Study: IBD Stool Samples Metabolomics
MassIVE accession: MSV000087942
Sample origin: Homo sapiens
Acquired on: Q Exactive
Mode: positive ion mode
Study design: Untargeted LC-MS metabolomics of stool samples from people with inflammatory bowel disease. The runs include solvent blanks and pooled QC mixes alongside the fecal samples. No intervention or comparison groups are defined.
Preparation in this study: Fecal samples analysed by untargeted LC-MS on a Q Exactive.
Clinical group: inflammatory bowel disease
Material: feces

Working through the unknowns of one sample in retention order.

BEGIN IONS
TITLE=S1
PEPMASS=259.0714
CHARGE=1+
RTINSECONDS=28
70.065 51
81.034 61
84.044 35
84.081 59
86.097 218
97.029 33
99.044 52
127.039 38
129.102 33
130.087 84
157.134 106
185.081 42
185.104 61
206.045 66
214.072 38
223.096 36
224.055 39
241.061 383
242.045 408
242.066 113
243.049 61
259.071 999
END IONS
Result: Ion C13H11N2O4+, likely [M+H]+ of C13H10N2O4; structure open. Estimated probability 0.79.
Peaks:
- 259.071 C13H11N2O4+ precursor
- 242.045 C13H8NO4+
- 241.061 C13H9N2O3+
- 206.045 C10H8NO4+
- 127.039 C6H7O3+
- 99.044 C5H7O2+
- 97.029 C5H5O2+
- 84.044 C4H6NO+
- 81.034 C5H5O+

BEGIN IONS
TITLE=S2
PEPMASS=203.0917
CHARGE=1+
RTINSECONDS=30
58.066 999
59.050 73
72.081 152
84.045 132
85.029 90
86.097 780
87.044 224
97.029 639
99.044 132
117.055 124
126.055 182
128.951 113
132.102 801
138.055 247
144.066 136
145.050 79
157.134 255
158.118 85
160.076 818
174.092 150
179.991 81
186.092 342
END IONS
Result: Small ions: 145.050 C6H9O4+, 144.066 C6H10NO3+, 138.055 C7H8NO2+, 126.055 C6H8NO2+, 117.055 C5H9O3+, 99.044 C5H7O2+, 97.029 C5H5O2+, 87.044 C4H7O2+, 85.029 C4H5O2+, 84.045 C4H6NO+, 72.081 C4H10N+, 59.050 C3H7O+, 58.066 C3H8N+. No confident formula. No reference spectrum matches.

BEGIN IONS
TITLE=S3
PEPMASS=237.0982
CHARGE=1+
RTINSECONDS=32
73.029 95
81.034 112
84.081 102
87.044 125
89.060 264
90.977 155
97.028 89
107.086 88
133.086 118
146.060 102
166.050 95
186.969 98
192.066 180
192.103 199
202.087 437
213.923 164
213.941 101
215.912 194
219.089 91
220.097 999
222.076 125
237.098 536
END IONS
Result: Ion formula probably C10H13N4O3+.

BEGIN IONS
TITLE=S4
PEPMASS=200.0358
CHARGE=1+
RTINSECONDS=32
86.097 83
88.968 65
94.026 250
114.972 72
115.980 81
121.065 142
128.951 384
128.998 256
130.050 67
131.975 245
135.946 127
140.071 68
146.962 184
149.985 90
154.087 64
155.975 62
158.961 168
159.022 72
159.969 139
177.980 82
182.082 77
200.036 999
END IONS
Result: Likely iron adduct ion: FeC5H12N4O+. Estimated probability 0.96.

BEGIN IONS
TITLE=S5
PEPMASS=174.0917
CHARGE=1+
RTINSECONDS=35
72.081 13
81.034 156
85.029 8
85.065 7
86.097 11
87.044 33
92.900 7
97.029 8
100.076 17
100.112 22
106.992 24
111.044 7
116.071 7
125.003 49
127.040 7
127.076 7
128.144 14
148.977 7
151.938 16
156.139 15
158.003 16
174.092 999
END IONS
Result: Ion formula probably C11H12NO+. This scan alone may not settle the call.

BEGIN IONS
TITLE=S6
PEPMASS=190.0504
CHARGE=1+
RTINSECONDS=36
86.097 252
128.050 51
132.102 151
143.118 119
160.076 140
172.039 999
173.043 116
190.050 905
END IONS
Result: Ion formula probably C10H8NO3+. Estimated probability 0.62.
Peaks:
- 190.050 C10H8NO3+ precursor
- 172.039 C10H6NO2+
- 128.050 C9H6N+

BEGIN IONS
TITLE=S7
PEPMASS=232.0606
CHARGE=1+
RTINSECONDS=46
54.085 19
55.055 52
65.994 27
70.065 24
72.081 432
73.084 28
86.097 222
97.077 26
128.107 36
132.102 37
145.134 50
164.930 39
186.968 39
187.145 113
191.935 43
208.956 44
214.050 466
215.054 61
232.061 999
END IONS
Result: Precursor loses H2O to 214.050. No confident formula. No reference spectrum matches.

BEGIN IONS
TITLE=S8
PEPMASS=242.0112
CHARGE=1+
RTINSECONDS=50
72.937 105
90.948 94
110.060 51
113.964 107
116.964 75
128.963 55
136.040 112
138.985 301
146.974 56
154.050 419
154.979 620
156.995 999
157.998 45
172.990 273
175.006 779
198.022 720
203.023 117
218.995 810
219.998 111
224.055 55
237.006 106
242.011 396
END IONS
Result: Likely iron adduct ion: FeC8H12NO4+. Estimated probability 0.91.

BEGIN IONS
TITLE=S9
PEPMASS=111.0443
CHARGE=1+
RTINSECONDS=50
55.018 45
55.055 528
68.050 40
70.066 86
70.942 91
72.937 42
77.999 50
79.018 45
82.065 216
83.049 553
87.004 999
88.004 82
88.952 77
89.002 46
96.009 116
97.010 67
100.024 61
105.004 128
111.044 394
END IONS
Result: Ion C6H7O2+, likely [M+H]+ of C6H6O2; structure open.

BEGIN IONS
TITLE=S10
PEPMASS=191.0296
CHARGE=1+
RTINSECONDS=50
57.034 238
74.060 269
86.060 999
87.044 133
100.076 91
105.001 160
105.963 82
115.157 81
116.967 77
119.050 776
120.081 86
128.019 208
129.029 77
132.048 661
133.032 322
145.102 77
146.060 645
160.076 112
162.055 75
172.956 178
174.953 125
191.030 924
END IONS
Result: Small ions: 87.044 C4H7O2+. No confident formula. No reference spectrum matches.

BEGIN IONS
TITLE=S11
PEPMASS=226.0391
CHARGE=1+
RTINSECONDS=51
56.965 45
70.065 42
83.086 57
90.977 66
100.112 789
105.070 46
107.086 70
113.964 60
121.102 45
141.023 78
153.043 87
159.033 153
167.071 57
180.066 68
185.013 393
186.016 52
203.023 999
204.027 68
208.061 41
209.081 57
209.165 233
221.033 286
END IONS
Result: Reads as metal adduct ion. Estimated probability 0.50.

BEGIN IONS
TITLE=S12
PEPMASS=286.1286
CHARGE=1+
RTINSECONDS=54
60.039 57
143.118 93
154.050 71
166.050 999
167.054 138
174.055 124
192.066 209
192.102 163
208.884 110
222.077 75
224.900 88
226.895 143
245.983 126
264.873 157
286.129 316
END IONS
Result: Ion formula probably C13H20NO6+. Estimated probability 0.82.
Peaks:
- 286.129 C13H20NO6+ precursor
- 222.077 C11H12NO4+
- 192.102 C11H14NO2+
- 192.066 C10H10NO3+
- 174.055 C10H8NO2+
- 166.050 C8H8NO3+
- 154.050 C7H8NO3+

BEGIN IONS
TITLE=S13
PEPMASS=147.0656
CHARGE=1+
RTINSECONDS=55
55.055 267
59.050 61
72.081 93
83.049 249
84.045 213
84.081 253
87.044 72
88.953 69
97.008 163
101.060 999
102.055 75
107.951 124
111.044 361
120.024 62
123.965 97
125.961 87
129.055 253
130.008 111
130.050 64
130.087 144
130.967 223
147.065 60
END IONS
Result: Precursor loses H2O to 129.055, 2 H2O to 111.044, CH2O2 to 101.060, CH2O2 + H2O to 83.049. Small ions: 129.055 C6H9O3+, 102.055 C4H8NO2+, 101.060 C5H9O2+, 87.044 C4H7O2+, 84.081 C5H10N+, 84.045 C4H6NO+, 83.049 C5H7O+, 59.050 C3H7O+, 55.055 C4H7+. Often a marker: 84.081 (lysine or pipecolate immonium), 84.045 (glutamate or glutamine fragment); isomers are possible. No confident formula. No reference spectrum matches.

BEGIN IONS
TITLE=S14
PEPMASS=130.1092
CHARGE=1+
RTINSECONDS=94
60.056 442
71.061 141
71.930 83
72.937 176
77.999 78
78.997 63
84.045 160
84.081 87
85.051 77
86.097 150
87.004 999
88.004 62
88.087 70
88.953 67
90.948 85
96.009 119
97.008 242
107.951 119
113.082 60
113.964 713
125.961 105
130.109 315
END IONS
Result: Ion C4H12N5+, likely [M+H]+ of C4H11N5; structure open. Much of the strong signal is not assigned to this ion.

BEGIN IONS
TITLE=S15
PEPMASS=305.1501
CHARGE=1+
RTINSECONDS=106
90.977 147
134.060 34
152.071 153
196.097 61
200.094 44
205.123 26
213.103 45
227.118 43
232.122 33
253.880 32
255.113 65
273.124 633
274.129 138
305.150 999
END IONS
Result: Ion C16H21N2O4+, likely [M+H]+ of C16H20N2O4; structure open. Estimated probability 0.75.
Peaks:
- 305.150 C16H21N2O4+ precursor
- 273.124 C15H17N2O3+
- 255.113 C15H15N2O2+
- 227.118 C14H15N2O+
- 213.103 C13H13N2O+
- 205.123 C13H17O2+
- 196.097 C10H14NO3+
- 152.071 C8H10NO2+
- 134.060 C8H8NO+

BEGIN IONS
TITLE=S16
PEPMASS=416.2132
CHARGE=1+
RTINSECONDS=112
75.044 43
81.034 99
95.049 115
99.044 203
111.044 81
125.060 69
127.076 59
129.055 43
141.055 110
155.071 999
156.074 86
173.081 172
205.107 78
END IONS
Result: Ion C16H34NO11+, likely [M+NH4]+ of C16H30O11; structure open. Estimated probability 0.88.
Peaks:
- 205.107 C9H17O5+
- 173.081 C8H13O4+
- 155.071 C8H11O3+
- 141.055 C7H9O3+
- 129.055 C6H9O3+
- 127.076 C7H11O2+
- 125.060 C7H9O2+
- 111.044 C6H7O2+
- 99.044 C5H7O2+
- 95.049 C6H7O+
- 81.034 C5H5O+
- 75.044 C3H7O2+

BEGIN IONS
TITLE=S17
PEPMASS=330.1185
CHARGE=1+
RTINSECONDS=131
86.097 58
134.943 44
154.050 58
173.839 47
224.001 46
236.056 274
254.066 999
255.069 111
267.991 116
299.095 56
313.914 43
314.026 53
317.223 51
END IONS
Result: Ion formula probably C14H20NO8+. This scan alone may not settle the call. Estimated probability 0.79.
Peaks:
- 254.066 C11H12NO6+
- 236.056 C11H10NO5+
- 154.050 C7H8NO3+
- 86.097 C5H12N+

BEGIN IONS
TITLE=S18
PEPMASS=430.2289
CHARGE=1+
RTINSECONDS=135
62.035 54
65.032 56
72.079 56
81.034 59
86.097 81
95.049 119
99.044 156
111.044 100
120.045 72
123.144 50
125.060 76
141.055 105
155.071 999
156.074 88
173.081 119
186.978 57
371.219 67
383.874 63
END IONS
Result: Ion C17H36NO11+, likely [M+NH4]+ of C17H32O11; structure open. Class: Organooxygen compounds. Estimated probability 0.90.
Peaks:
- 173.081 C8H13O4+
- 155.071 C8H11O3+
- 141.055 C7H9O3+
- 125.060 C7H9O2+
- 111.044 C6H7O2+
- 99.044 C5H7O2+
- 95.049 C6H7O+
- 81.034 C5H5O+

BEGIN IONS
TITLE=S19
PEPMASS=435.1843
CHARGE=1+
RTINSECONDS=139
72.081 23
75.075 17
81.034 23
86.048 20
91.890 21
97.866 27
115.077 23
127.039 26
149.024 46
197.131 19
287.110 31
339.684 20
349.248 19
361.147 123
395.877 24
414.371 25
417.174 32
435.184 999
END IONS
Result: Ion C17H32NaO11+, likely [M+Na]+ of C17H32O11; structure open. Class: Organooxygen compounds. This ion alone may not settle the call. Estimated probability 0.86.
Peaks:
- 435.184 C17H32NaO11+ precursor
- 417.174 C17H30NaO10+
- 361.147 C14H26NaO9+
- 287.110 C11H20NaO7+
- 149.024 C8H5O3+
- 127.039 C6H7O3+
- 81.034 C5H5O+

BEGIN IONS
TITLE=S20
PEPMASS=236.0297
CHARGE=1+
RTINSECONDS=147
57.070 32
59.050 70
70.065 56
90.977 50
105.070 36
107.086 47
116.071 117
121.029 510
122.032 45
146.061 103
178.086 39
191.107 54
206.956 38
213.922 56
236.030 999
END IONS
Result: No confident formula. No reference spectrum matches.

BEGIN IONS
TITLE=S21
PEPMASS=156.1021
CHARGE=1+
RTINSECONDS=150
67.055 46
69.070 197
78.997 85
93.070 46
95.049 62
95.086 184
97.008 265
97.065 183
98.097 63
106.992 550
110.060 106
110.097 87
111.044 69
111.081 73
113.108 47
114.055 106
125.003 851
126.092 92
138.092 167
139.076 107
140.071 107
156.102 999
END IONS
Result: Ion C8H14NO2+, likely [M+H]+ of C8H13NO2; structure open.

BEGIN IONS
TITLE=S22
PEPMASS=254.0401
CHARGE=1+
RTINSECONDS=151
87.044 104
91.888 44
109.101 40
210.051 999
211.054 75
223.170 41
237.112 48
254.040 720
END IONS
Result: Precursor loses CO2 to 210.051. No confident formula. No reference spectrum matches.
